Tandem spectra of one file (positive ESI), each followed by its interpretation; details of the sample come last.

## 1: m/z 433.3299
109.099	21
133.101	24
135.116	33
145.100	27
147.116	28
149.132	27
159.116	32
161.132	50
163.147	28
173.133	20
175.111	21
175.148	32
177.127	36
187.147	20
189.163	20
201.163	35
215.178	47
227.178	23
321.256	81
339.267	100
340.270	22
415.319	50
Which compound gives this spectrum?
Likely CC(CCC(=O)OCCCO)C1CCC2C3C(O)CC4CC(O)CCC4(C)C3CCC12C or a close isomer (C27H46O5, [M+H-H2O]+). Class: Steroids and steroid derivatives. Elutes at 461 s.
Peak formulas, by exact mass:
- 109.099 C8H13+
- 133.101 C10H13+
- 135.116 C10H15+
- 145.100 C11H13+
- 147.116 C11H15+
- 149.132 C11H17+
- 159.116 C12H15+
- 161.132 C12H17+
- 163.147 C12H19+
- 173.133 C13H17+
- 175.111 C12H15O+
- 175.148 C13H19+
- 177.127 C12H17O+
- 187.147 C14H19+
- 189.163 C14H21+
- 201.163 C15H21+
- 215.178 C16H23+
- 227.178 C17H23+
- 321.256 C24H33+
- 339.267 C24H35O+
- 415.319 C27H43O3+
Ranked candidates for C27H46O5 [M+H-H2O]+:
- CC(CCC(=O)OCCCO)C1CCC2C3C(O)CC4CC(O)CCC4(C)C3CCC12C: 22%
- CC(CCC(=O)OCCCO)C1CCC2C3CC(O)C4CC(O)CCC4(C)C3CCC12C (in silico): 8%
- something else: 70%

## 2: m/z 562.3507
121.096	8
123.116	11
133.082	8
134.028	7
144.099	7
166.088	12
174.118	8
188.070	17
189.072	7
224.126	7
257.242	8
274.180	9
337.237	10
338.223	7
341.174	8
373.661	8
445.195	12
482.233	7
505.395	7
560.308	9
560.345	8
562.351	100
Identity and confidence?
Tentatively Phe-DCA, CC(CCC(=O)NC(Cc1ccccc1)C(=O)O)C1CCC2C3CCC4CC(O)CCC4(C)C3CC(O)C12C (C33H49NO5, [M+Na]+). Class: Steroids and steroid derivatives. This ion alone may not settle the call. Elutes at 471 s.
Peak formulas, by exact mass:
- 123.116 C9H15+
- 188.070 C11H10NO2+

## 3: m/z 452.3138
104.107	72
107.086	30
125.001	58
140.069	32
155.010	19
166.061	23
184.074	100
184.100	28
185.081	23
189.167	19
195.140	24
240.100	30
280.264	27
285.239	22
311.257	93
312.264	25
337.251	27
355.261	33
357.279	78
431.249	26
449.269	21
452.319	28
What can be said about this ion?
A weak lead: LPC O-14:1, C22H46NO6P, [M+H]+. Elutes at 504 s.
Peak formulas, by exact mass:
- 104.107 C5H14NO+
- 107.086 C8H11+
- 125.001 C2H6O4P+
- 140.069 C7H10NO2+
- 155.010 C3H8O5P+
- 166.061 C5H13NO3P+
- 280.264 C18H34NO+
- 285.239 C17H33O3+
- 311.257 C19H35O3+
- 337.251 C17H38O4P+
- 355.261 C17H40O5P+

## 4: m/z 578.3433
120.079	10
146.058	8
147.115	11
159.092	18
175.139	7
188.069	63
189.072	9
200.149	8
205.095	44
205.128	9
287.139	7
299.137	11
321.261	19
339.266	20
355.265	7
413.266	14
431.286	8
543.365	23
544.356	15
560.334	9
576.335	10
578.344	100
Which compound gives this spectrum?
[M+Na]+ of C33H49NO6; a weak lead is Phe-CA, CC(CCC(=O)NC(Cc1ccccc1)C(=O)O)C1CCC2C3C(O)CC4CC(O)CCC4(C)C3CC(O)C12C or something close to it. Class: Steroids and steroid derivatives. This ion alone may not settle the call. Elutes at 465 s.
Peak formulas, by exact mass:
- 299.137 C20H20NaO+
- 321.261 C17H37O5+
- 355.265 C24H35O2+
- 431.286 C28H40NaO2+
- 560.334 C33H47NNaO5+
- 578.344 C33H49NNaO6+ precursor

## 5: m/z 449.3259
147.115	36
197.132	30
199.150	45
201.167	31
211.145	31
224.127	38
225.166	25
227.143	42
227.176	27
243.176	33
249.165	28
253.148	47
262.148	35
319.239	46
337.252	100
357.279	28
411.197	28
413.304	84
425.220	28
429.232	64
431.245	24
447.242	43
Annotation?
Tentative composition C27H45O5+. Much of the strong signal is not assigned to this ion. Elutes at 446 s.

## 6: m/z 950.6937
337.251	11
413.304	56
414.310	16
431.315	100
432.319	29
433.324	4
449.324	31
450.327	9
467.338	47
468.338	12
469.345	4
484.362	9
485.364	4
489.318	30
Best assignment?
Likely CC(CCC(=O)OCCCO)C1CCC2C3C(O)CC4CC(O)CCC4(C)C3CC(O)C12C or a close isomer (C27H46O6, [2M+NH4]+). Class: Steroids and steroid derivatives. This ion alone may not settle the call. Elutes at 447 s.
Peak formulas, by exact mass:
- 337.251 C24H33O+
- 413.304 C27H41O3+
- 431.315 C27H43O4+
- 449.324 C27H45O5+
- 484.362 C27H50NO6+

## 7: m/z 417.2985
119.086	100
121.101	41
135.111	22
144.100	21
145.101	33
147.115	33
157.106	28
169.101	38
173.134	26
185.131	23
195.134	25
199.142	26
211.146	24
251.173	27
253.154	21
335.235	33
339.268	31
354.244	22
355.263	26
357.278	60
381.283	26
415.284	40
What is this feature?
Tentative composition C26H41O4+. Elutes at 490 s.
Peak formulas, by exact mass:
- 119.086 C9H11+
- 121.101 C9H13+
- 145.101 C11H13+
- 147.115 C11H15+
- 169.101 C13H13+
- 185.131 C14H17+
- 211.146 C16H19+
- 335.235 C24H31O+
- 339.268 C24H35O+
- 355.263 C24H35O2+
- 357.278 C24H37O2+
Ranked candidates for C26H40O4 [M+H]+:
- CC(=O)OC1CCC2(C)C(=CCC3C2CCC2(C)C(C(C)CCC(=O)O)CCC32)C1: 18%
- CC(=O)OC1CCC2(C)C(CCC3C2CC(=O)C2(C)C(C(C)CCC=O)CCC32)C1: 4%
- something else: 78%

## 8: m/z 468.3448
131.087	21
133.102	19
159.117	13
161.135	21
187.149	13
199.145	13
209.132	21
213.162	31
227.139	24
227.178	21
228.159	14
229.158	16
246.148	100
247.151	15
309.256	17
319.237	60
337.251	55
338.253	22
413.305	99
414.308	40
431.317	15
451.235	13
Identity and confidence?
Tentative composition C27H47O6+. The selected precursor is its M+1 isotope peak. Elutes at 453 s.

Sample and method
Listed for the study as a whole: Homo sapiens, Rattus norvegicus
MS platform: maXis
Preparation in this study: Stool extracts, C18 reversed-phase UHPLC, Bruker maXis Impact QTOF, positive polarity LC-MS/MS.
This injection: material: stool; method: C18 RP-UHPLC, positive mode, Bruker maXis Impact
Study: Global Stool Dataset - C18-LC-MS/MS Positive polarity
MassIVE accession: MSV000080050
